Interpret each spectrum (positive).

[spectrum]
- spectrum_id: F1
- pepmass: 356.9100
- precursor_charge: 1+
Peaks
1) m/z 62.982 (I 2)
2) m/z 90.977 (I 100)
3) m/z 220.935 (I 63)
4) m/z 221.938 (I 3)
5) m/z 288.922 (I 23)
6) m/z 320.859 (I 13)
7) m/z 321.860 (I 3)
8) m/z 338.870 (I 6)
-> Likely inorganic or metal-containing ion. Eluted at 0.3 min.

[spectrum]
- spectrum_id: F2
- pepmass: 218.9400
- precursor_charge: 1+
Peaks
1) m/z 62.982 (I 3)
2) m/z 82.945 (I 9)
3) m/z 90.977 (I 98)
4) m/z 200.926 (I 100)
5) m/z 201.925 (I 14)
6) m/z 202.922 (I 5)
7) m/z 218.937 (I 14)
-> Likely inorganic or metal-containing ion. Eluted at 0.3 min.

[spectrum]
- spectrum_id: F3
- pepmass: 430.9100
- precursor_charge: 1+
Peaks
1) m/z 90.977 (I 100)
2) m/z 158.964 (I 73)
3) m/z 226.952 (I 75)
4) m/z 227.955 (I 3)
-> Likely inorganic or metal-containing ion. Eluted at 0.3 min.

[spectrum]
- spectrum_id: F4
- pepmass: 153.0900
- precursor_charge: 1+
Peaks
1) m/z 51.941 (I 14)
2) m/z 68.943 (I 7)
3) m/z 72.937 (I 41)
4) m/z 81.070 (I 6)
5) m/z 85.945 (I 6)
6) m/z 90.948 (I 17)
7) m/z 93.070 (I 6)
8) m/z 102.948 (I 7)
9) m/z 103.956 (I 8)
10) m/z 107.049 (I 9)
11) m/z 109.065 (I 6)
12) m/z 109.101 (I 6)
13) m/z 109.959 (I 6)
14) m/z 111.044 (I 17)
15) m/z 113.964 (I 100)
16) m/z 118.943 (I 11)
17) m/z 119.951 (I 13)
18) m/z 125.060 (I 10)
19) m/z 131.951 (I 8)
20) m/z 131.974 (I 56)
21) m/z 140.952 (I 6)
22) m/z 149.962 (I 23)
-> Best ion formula, uncertain: C9H13O2+. A better scan would help confirm this. Much of the strong signal is not assigned to this ion. Eluted at 0.1 min.

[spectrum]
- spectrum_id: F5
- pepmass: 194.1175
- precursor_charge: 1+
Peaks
1) m/z 58.066 (I 16) (C3H8N+)
2) m/z 89.060 (I 7)
3) m/z 107.049 (I 2) (C7H7O+ (loss of C4H9NO))
4) m/z 109.959 (I 6)
5) m/z 110.071 (I 2)
6) m/z 116.966 (I 3)
7) m/z 130.982 (I 3)
8) m/z 133.086 (I 1)
9) m/z 135.044 (I 50) (C8H7O2+ (loss of C3H9N))
10) m/z 136.048 (I 4)
11) m/z 138.027 (I 3)
12) m/z 138.066 (I 29)
13) m/z 144.997 (I 6)
14) m/z 153.948 (I 2)
15) m/z 171.959 (I 2)
16) m/z 172.992 (I 11)
17) m/z 177.054 (I 2)
18) m/z 194.118 (I 100) (precursor)
-> Likely formula C11H15NO2 ([M+H]+, ion C11H16NO2+). Eluted at 0.3 min.

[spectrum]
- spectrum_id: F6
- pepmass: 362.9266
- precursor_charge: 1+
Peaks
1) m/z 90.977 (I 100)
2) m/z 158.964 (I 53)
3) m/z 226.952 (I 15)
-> Probably not a sample metabolite as such: salt cluster ion, C5H5O10Na6+. Eluted at 0.3 min.

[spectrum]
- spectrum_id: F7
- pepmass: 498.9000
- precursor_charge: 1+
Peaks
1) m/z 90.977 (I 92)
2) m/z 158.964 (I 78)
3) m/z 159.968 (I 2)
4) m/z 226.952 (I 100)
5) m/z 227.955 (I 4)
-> Probably not a sample metabolite as such: salt cluster ion, C7H3O10F6Na6+. Eluted at 0.3 min.

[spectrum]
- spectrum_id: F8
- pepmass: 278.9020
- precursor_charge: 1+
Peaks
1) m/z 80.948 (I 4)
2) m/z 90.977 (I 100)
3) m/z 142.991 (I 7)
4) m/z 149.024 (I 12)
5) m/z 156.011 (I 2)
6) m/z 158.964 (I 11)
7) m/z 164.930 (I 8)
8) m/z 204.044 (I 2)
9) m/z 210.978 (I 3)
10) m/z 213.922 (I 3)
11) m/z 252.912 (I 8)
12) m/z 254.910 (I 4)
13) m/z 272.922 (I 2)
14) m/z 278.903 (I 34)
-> Likely inorganic or metal-containing ion. Eluted at 0.3 min.

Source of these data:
MS platform: Q Exactive
Study design: Data set from a Q Exactive LC-MS/MS study of a cyclic peptide natural product, 94NPD2, which is similar to veraguamides. The runs include the sample, related fraction, blanks and a standard mix; no comparison between biological conditions is designed.
Run details: run type: blank; method: Q Exactive, Vanquish, DDA, positive mode
Title: cyclic peptide 94NPD2 - positive mode
MassIVE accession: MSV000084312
